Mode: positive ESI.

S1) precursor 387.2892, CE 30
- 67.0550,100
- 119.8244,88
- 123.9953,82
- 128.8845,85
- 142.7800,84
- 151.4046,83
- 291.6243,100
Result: Tentative composition C25H39O3+. Some main peaks are unassigned, so the spectrum may be mixed. Eluted at 2.9 min.

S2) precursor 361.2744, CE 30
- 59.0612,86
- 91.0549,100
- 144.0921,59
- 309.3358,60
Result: Tentative composition C23H37O3+. Eluted at 1.0 min.

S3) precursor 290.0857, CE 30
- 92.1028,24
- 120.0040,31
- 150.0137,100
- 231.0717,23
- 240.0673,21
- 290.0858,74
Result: Unassigned. Eluted at 0.3 min.

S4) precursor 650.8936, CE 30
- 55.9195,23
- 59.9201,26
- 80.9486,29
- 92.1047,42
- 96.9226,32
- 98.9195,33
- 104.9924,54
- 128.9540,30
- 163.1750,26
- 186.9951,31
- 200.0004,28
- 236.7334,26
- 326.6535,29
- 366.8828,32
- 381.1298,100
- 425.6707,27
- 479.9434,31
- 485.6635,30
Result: Likely inorganic or metal-containing ion. The spectrum may be mixed. Eluted at 0.3 min.

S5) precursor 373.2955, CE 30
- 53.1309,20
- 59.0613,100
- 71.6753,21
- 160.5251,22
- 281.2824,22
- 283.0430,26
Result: The ion is C21H41O5+. A better scan would help confirm this. Some main peaks are unassigned, so the spectrum may be mixed. Eluted at 1.6 min.

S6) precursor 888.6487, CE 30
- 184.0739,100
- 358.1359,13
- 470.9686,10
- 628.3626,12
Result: Likely formula C52H90NO8P ([M+H]+, ion C52H91NO8P+). Class: Glycerophospholipids. Eluted at 2.9 min.
Peaks: m/z 184.0739 C5H15NO4P+

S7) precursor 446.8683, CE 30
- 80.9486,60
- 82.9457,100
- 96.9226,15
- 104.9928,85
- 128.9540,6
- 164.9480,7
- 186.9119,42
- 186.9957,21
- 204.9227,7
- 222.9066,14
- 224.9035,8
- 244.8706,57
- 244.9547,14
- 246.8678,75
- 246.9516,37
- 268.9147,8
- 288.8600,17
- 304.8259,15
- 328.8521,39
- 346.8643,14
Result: Likely inorganic or metal-containing ion. Eluted at 0.3 min.

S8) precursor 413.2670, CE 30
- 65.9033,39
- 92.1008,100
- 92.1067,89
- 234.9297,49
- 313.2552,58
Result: Tentative composition C24H38NaO4+. Some main peaks are unassigned, so the spectrum may be mixed. Eluted at 0.5 min.

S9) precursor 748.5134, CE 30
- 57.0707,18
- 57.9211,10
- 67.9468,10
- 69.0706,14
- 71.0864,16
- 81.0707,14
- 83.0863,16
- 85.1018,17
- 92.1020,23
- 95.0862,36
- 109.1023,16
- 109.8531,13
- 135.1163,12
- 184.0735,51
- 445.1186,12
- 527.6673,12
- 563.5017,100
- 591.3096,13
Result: The ion is C39H75NO10P+. Eluted at 2.5 min.

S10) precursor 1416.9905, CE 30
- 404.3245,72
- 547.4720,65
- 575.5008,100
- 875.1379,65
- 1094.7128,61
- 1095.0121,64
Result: Tentative composition C77H144NO17P2+. Some main peaks are unassigned, so the spectrum may be mixed. Eluted at 3.2 min.

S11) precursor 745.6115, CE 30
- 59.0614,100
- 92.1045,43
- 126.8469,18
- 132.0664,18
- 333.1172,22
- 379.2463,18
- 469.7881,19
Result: Low-mass fragments fit 132.0664 C5H10NO3+, 59.0614 C2H7N2+. Eluted at 2.0 min.

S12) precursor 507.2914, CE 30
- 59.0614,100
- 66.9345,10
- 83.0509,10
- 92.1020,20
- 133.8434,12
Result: Low-mass fragments fit 59.0614 C2H7N2+. Ranked ion formulas (unconfirmed): C23H43N2O10+, score 0.15. Eluted at 2.2 min.

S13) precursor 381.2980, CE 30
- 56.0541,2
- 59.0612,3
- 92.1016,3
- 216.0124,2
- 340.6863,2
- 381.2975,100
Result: The ion is C21H42NaO4+. Another ion of the same compound would help confirm this. Eluted at 2.1 min.

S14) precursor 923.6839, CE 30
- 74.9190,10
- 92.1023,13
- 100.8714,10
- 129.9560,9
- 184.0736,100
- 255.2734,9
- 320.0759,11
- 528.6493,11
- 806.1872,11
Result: Likely formula C52H92NO9P ([M+NH4]+, ion C52H96N2O9P+). Eluted at 2.7 min.
Peaks: m/z 184.0736 C5H15NO4P+

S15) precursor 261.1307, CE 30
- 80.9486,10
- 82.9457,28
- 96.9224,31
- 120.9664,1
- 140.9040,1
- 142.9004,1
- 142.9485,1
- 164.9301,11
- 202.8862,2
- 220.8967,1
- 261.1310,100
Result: Likely inorganic or metal-containing ion. Eluted at 0.2 min.

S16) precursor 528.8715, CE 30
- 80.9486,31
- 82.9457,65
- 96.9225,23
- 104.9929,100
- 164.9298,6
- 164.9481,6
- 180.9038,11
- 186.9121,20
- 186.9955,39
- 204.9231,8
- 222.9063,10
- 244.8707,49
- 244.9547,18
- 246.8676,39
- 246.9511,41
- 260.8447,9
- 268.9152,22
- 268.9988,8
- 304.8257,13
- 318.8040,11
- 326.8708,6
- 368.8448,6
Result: Likely inorganic or metal-containing ion. The spectrum may be mixed. Eluted at 0.2 min.

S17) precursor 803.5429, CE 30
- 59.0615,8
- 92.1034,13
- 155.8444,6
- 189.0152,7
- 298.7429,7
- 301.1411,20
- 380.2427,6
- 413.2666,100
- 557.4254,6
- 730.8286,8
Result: Tentative composition C48H76NaO8+. Eluted at 2.3 min.

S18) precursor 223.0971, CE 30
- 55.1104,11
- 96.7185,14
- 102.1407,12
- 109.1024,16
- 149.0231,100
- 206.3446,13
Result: Tentative composition C12H15O4+. The spectrum may be mixed. Eluted at 1.6 min.

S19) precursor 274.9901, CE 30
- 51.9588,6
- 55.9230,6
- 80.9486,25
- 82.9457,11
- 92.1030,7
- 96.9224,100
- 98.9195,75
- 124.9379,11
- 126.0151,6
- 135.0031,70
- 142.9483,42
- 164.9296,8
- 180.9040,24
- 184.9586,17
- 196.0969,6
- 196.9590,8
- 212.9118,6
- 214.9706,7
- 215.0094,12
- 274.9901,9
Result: Likely inorganic or metal-containing ion. The spectrum may be mixed. Eluted at 0.2 min.

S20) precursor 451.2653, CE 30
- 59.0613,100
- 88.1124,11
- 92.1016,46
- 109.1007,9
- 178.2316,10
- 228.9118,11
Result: Low-mass fragments fit 88.1124 C5H14N+, 59.0613 C2H7N2+. Eluted at 2.3 min.

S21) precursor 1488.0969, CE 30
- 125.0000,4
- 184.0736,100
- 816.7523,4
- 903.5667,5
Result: Tentative composition C82H157N2O16P2+. Eluted at 2.7 min.
Peaks: m/z 125.0000 C2H6O4P+; m/z 184.0736 C5H15NO4P+

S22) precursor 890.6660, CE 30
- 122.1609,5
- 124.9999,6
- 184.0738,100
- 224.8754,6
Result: Tentative composition C52H93NO8P+. Eluted at 3.0 min.
Peaks: m/z 124.9999 C2H6O4P+; m/z 184.0738 C5H15NO4P+

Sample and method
Source: Homo sapiens
Acquired on: Thermo Q Exactive Orbitrap
This injection: material: melanoma cells; method: positive ion mode, C18 reversed phase; strain: A375; extract: methanol; chromatography: Reversed phase; Phenomenex Kinetex C18 (30 x 2.1mm,1.7 um)
Project: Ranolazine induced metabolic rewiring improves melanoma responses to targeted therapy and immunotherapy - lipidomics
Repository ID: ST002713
